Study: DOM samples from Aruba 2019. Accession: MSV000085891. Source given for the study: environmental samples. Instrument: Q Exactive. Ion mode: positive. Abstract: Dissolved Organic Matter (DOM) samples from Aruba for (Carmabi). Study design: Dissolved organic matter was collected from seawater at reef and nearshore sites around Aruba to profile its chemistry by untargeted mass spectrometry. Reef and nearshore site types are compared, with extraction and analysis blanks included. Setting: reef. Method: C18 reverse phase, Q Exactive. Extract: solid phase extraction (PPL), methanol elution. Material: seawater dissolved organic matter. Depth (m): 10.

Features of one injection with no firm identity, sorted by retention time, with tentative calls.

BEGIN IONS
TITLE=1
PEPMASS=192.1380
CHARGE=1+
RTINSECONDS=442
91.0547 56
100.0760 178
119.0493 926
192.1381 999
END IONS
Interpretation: Likely DEET, CCN(CC)C(=O)c1cccc(C)c1 (C12H17NO, [M+H]+). Class: Benzene and substituted derivatives. (p = 0.73).
Ranked candidates for C12H17NO [M+H]+: 73% DEET, CCN(CC)C(=O)c1cccc(C)c1; 27% something else
Assigned peaks: 91.0547 C7H7+ (piece *c1cccc(C)c1); 100.0760 C5H10NO+ (piece *C(=O)N(CC)CC); 119.0493 C8H7O+ (piece *C(=O)c1cccc(C)c1); 192.1381 precursor

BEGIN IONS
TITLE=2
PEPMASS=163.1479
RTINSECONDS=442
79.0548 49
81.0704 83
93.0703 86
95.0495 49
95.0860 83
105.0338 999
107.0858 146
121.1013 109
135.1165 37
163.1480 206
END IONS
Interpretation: Tentative composition C12H19+. Possibly formed in the source. Much of the strong signal is not assigned to this ion.

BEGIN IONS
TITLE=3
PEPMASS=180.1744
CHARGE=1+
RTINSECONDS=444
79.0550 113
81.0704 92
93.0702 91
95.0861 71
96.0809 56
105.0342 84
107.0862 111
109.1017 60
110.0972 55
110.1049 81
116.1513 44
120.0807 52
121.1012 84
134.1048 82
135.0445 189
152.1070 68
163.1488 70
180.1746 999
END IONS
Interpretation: Composition C12H22N+; not identified further. Possibly formed in the source. (p = 1.00).
Assigned peaks: 79.0550 C6H7+; 81.0704 C6H9+ loss of C6H13N; 93.0702 C7H9+ loss of C5H13N; 95.0861 C7H11+ loss of C5H11N; 96.0809 C6H10N+ loss of C6H12; 107.0862 C8H11+ loss of C4H11N; 109.1017 C8H13+ loss of C4H9N; 110.0972 C7H12N+ loss of C5H10; 121.1012 C9H13+ loss of C3H9N; 163.1488 C12H19+ loss of NH3; 180.1746 precursor

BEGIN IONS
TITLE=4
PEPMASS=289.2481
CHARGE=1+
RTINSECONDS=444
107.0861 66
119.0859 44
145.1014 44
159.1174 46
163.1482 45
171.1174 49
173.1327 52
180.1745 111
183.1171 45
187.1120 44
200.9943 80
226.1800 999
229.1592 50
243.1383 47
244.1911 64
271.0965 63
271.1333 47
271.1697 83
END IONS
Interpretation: Tentative composition C15H33N2O3+. Another ion of the same compound would help confirm this. (p = 0.75).
Assigned peaks: 107.0861 C8H11+; 119.0859 C9H11+; 145.1014 C11H13+; 163.1482 C12H19+; 180.1745 C12H22N+; 226.1800 C13H24NO2+ loss of C2H9NO; 244.1911 C13H26NO3+ loss of C2H7N

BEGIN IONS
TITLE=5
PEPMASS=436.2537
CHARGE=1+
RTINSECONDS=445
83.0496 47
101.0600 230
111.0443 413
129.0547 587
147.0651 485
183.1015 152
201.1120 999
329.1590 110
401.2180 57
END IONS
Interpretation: Likely (AA-BD)2 linear, O=C(O)CCCCC(=O)OCCCCOC(=O)CCCCC(=O)OCCCCO (C20H34O9, [M+NH4]+). Class: Hydroxy acids and derivatives. (p = 0.82).
Ranked candidates for C20H34O9 [M+NH4]+: 82% (AA-BD)2 linear, O=C(O)CCCCC(=O)OCCCCOC(=O)CCCCC(=O)OCCCCO; 18% something else
Assigned peaks: 83.0496 C5H7O+; 101.0600 C5H9O2+ (piece *CCCCC(=O)O); 111.0443 C6H7O2+; 129.0547 C6H9O3+; 147.0651 C6H11O4+ (piece *OC(=O)CCCCC(=O)O); 183.1015 C10H15O3+; 201.1120 C10H17O4+; 401.2180 C20H33O8+ loss of H2O + NH3

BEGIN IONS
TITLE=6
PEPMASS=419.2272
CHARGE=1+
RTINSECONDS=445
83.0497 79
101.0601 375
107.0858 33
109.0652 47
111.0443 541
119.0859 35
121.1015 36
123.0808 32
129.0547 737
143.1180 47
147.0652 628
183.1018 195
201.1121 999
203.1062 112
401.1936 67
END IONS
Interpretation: Tentatively (AA-BD)2 linear, O=C(O)CCCCC(=O)OCCCCOC(=O)CCCCC(=O)OCCCCO (C20H34O9, [M+H]+). Class: Hydroxy acids and derivatives. (p = 0.60).
Ranked candidates for C20H34O9 [M+H]+: 60% (AA-BD)2 linear, O=C(O)CCCCC(=O)OCCCCOC(=O)CCCCC(=O)OCCCCO; 40% something else
Assigned peaks: 83.0497 C5H7O+; 101.0601 C5H9O2+; 109.0652 C7H9O+; 111.0443 C6H7O2+; 129.0547 C6H9O3+; 147.0652 C6H11O4+; 183.1018 C10H15O3+; 201.1121 C10H17O4+; 203.1062 C13H15O2+

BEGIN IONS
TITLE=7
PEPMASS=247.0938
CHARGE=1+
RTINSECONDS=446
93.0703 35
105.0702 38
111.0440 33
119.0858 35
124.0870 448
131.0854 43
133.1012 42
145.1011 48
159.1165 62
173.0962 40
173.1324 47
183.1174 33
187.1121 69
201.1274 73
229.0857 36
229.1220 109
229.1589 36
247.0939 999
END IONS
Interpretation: C12H16NaO4+; most likely C12H16O4 as [M+Na]+. No structure assigned.

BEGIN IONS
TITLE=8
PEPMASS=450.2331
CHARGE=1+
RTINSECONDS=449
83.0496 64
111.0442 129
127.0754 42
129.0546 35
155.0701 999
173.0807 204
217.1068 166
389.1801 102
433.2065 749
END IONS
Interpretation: Likely 1,4,7,14,17,20-hexaoxacyclohexacosane-8,13,21,26-tetrone, O=C1CCCCC(=O)OCCOCCOC(=O)CCCCC(=O)OCCOCCO1 (C20H32O10, [M+NH4]+). Class: Carboxylic acids and derivatives. (p = 0.73).
Ranked candidates for C20H32O10 [M+NH4]+: 73% 1,4,7,14,17,20-hexaoxacyclohexacosane-8,13,21,26-tetrone, O=C1CCCCC(=O)OCCOCCOC(=O)CCCCC(=O)OCCOCCO1; 27% something else
Assigned peaks: 83.0496 C5H7O+; 111.0442 C6H7O2+; 127.0754 C7H11O2+; 155.0701 C8H11O3+; 173.0807 C8H13O4+; 217.1068 C10H17O5+; 389.1801 C18H29O9+ loss of C2H7NO; 433.2065 C20H33O10+ loss of NH3

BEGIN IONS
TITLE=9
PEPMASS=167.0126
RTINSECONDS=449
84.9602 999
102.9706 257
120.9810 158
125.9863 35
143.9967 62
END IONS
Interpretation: Likely inorganic or metal-containing ion. (p = 0.80)

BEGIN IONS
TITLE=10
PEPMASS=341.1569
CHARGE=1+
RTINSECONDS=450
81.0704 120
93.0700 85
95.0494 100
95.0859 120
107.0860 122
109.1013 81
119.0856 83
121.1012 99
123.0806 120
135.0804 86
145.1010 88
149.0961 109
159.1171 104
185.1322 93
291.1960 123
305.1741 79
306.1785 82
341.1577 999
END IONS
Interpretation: C15H26NaO7+; most likely C15H26O7 as [M+Na]+. No structure assigned. A better scan would help confirm this. (p = 0.90).
Assigned peaks: 81.0704 C6H9+; 93.0700 C7H9+; 95.0494 C6H7O+; 95.0859 C7H11+; 107.0860 C8H11+; 109.1013 C8H13+; 119.0856 C9H11+; 121.1012 C9H13+; 123.0806 C8H11O+; 135.0804 C9H11O+; 145.1010 C11H13+; 149.0961 C10H13O+; 159.1171 C12H15+; 185.1322 C14H17+; 341.1577 precursor

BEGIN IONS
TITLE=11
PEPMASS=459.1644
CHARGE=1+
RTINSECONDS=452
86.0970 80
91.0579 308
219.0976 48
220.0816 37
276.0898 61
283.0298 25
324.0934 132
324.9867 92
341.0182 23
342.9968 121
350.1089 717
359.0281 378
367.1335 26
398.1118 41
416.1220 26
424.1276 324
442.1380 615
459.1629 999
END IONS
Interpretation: Mass differences fit NH3 to 442.1380, H2O + NH3 to 424.1276. Fragments with one fitting formula: 86.0970 C5H12N+.

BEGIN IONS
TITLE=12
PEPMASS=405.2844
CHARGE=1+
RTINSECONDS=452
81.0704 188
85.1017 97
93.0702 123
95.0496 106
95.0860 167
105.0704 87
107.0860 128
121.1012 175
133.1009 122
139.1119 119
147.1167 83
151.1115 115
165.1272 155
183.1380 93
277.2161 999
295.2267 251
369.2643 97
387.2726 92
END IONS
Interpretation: A weak lead: MG 18:1;O3, C21H40O7, [M+H]+. (p = 0.53).
Assigned peaks: 81.0704 C6H9+; 85.1017 C6H13+; 93.0702 C7H9+; 95.0496 C6H7O+; 95.0860 C7H11+; 105.0704 C8H9+; 107.0860 C8H11+; 121.1012 C9H13+; 133.1009 C10H13+; 139.1119 C9H15O+; 147.1167 C11H15+; 151.1115 C10H15O+; 165.1272 C11H17O+; 183.1380 C11H19O2+; 277.2161 C18H29O2+; 295.2267 C18H31O3+; 369.2643 C21H37O5+ loss of 2 H2O

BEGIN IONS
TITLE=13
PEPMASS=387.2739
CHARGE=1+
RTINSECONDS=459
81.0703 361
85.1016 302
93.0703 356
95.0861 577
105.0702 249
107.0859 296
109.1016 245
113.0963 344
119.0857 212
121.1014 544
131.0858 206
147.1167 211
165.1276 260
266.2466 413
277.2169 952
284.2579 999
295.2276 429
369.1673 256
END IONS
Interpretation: Tentative composition C21H39O6+. A better scan would help confirm this. (p = 0.84).
Assigned peaks: 81.0703 C6H9+; 85.1016 C6H13+; 93.0703 C7H9+; 95.0861 C7H11+; 105.0702 C8H9+; 107.0859 C8H11+; 109.1016 C8H13+; 113.0963 C7H13O+; 119.0857 C9H11+; 121.1014 C9H13+; 131.0858 C10H11+; 147.1167 C11H15+; 165.1276 C11H17O+; 277.2169 C18H29O2+; 295.2276 C18H31O3+ loss of C3H8O3

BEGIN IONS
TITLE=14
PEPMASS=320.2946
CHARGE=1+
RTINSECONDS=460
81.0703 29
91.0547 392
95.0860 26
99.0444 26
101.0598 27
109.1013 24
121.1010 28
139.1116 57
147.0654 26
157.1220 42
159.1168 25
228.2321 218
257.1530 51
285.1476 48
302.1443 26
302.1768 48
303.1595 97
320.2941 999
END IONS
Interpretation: Tentative composition C21H38NO+. A better scan would help confirm this. (p = 0.82).
Assigned peaks: 81.0703 C6H9+; 91.0547 C7H7+; 95.0860 C7H11+; 109.1013 C8H13+; 121.1010 C9H13+; 139.1116 C9H15O+; 159.1168 C12H15+; 228.2321 C14H30NO+ loss of C7H8; 320.2941 precursor

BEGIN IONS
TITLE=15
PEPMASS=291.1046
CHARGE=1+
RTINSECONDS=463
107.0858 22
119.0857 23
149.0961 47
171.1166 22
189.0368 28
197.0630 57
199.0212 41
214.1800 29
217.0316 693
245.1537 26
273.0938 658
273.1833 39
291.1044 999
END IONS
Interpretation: Tentative composition C16H19O3S+. (p = 0.79).
Assigned peaks: 149.0961 C10H13O+; 189.0368 C11H9OS+; 197.0630 C10H13O2S+ loss of C6H6O; 217.0316 C12H9O2S+ loss of C4H10O; 273.0938 C16H17O2S+ loss of H2O; 291.1044 precursor
